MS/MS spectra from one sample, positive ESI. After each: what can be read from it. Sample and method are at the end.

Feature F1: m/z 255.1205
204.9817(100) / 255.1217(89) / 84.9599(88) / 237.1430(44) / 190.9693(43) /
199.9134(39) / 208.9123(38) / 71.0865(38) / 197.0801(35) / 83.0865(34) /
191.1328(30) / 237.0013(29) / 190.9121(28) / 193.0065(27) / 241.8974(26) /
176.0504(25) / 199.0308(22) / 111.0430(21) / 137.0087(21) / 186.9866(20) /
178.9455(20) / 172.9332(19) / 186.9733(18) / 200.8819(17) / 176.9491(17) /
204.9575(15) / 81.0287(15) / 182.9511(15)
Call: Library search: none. No confident formula. It comes off at 473 s.

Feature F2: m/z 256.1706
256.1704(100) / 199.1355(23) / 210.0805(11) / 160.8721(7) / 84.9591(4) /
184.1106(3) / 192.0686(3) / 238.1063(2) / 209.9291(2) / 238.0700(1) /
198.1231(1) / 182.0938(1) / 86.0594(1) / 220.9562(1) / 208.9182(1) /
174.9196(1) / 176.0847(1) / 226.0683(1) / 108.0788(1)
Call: Tentative composition C17H22NO+. It comes off at 512 s.

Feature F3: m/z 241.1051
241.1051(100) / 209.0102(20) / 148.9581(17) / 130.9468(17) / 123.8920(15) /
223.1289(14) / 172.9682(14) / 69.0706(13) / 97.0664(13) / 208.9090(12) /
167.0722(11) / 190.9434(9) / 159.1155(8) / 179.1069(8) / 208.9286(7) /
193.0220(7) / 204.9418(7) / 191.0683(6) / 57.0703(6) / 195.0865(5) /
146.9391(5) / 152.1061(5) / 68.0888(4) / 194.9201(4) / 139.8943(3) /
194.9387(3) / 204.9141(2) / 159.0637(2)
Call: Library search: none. No confident formula. It comes off at 517 s.

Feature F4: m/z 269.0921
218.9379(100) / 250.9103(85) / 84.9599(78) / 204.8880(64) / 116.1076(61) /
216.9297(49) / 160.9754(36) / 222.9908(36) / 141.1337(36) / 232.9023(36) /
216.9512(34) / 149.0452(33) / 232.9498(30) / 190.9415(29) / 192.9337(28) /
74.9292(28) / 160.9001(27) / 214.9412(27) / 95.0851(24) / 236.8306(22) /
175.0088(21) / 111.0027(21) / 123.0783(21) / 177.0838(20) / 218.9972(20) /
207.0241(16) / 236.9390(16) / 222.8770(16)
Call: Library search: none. No confident formula. It comes off at 527 s.

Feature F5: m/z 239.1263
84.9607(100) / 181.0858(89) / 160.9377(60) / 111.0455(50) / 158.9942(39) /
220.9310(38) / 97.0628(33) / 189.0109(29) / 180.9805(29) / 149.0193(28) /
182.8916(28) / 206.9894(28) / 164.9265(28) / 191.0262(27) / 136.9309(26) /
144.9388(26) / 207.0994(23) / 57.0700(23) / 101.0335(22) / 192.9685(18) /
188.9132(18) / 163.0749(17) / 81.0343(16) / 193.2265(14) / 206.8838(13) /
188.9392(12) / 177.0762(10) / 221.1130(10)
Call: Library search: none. No confident formula. Mass differences fit CH4O to 207.0994. It comes off at 534 s.

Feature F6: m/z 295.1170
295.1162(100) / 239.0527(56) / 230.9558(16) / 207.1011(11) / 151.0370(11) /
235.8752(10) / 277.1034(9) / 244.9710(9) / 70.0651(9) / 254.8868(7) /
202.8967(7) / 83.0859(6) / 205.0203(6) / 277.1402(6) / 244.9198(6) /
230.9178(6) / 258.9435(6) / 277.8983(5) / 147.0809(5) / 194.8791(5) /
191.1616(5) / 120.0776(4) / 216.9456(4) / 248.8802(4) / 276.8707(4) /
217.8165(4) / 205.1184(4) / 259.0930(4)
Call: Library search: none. No confident formula. Mass differences fit C4H8 to 239.0527. It comes off at 538 s.

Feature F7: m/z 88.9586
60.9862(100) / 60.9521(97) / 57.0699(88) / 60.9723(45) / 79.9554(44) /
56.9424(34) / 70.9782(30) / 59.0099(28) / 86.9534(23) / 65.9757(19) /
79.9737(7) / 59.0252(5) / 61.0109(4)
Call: Reads as inorganic or metal-containing ion. (p = 0.80). It comes off at 555 s.

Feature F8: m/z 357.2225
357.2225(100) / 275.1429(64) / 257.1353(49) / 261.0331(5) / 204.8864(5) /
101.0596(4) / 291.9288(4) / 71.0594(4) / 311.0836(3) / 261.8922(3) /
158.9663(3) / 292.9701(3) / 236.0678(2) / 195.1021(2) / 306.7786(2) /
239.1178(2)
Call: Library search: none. Candidate ion formulas, none certain: C18H33N2O3S+ 0.32. It comes off at 574 s.

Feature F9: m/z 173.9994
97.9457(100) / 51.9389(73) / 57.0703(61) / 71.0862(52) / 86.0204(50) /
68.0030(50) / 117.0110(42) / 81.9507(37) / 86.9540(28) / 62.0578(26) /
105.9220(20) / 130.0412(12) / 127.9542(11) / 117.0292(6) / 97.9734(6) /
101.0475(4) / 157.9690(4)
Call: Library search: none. No confident formula. It comes off at 611 s.

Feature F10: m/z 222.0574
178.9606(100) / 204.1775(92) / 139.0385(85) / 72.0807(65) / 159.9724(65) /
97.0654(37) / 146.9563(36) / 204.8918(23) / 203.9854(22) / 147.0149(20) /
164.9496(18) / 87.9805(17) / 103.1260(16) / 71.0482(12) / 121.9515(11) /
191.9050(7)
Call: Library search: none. No confident formula. It comes off at 642 s.

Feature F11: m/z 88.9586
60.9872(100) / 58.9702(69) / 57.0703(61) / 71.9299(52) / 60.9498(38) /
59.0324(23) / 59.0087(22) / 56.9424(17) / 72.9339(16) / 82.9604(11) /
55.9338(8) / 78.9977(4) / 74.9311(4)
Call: Reads as inorganic or metal-containing ion. (p = 0.80). It comes off at 643 s.

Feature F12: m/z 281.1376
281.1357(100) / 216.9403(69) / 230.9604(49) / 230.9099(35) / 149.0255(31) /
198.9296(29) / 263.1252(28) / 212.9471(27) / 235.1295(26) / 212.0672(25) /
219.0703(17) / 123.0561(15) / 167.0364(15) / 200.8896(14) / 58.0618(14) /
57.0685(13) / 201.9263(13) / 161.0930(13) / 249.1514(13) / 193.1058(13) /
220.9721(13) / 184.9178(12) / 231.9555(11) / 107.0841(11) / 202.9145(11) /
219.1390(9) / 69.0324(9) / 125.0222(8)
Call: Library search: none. No confident formula. Mass differences fit H2O to 263.1252. It comes off at 644 s.

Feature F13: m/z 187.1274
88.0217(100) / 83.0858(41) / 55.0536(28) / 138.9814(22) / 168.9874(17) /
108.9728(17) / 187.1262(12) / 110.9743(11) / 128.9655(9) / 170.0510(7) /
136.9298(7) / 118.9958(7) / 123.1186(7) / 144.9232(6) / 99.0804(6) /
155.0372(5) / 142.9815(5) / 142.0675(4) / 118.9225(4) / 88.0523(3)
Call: Tentatively 3-cyclohexyl-1,1-dimethylthiourea, CN(C)C(=S)NC1CCCCC1 (C9H18N2S, [M+H]+). The call may need more than this one scan. (p = 0.51). It comes off at 662 s.
Structure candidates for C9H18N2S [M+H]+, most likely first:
3-cyclohexyl-1,1-dimethylthiourea, CN(C)C(=S)NC1CCCCC1, p=51%
other, p=49%
Peak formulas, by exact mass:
55.0536: C4H7+ loss of C5H12N2S
83.0858: C6H11+ loss of C3H8N2S
88.0217: C3H6NS+ loss of C6H13N
187.1262: C9H19N2S+ (precursor)

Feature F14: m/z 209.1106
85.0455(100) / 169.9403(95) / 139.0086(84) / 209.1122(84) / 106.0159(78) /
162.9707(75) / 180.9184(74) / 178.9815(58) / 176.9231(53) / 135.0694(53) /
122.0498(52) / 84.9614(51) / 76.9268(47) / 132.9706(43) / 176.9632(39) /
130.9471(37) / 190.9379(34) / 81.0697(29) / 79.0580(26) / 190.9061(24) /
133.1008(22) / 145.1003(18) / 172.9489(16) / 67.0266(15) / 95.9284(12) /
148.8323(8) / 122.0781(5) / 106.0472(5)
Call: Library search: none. No confident formula. It comes off at 663 s.

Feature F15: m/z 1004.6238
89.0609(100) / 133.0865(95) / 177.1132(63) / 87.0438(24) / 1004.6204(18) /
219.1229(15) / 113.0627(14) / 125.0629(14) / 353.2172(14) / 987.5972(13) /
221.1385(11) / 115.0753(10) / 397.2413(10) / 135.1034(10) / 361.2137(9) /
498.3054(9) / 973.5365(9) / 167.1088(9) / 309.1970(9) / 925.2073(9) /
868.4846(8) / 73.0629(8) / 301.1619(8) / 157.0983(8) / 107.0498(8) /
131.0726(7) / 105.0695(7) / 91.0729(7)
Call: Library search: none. No confident formula. Mass differences fit NH3 to 987.5972. It comes off at 666 s.

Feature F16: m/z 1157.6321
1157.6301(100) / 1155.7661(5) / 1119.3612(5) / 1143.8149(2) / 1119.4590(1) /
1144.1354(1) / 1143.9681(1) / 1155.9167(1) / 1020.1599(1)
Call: Tentative composition C50H102KO26+. Another ion of the same compound would help confirm this. It comes off at 687 s.

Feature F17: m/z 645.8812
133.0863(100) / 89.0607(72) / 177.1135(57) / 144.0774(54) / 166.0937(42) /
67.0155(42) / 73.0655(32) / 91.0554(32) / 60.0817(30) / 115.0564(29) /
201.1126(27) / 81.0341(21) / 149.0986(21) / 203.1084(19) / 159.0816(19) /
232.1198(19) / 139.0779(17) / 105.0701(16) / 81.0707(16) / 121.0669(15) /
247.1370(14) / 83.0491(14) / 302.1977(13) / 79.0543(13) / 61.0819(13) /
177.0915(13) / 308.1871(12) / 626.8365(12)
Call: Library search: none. No confident formula. It comes off at 699 s.

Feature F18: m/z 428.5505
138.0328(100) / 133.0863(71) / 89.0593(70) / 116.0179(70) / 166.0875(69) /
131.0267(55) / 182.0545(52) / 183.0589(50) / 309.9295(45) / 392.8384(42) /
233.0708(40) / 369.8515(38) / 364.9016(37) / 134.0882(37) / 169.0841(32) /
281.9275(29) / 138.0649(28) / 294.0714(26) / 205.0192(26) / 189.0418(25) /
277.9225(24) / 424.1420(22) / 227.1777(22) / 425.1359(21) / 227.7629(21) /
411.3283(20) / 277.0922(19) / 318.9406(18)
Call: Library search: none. No confident formula. It comes off at 701 s.

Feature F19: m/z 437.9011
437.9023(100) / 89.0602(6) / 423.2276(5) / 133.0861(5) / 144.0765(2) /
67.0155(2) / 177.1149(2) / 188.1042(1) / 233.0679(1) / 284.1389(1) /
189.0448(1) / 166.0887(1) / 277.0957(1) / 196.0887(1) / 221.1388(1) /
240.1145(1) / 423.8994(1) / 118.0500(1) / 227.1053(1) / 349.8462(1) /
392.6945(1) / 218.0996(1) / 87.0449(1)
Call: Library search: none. No confident formula. It comes off at 702 s.

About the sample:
Sample origin: Mus musculus
Instrument: 6545 Q-TOF LC/MS
This injection: material: bronchoalveolar lavage fluid; treatment: ARDS, sham treatment; extract: chloroform-methanol-water (1:3:1); health: ARDS; latitude and longitude as deposited: 40.00 N, 83.02 W
Project: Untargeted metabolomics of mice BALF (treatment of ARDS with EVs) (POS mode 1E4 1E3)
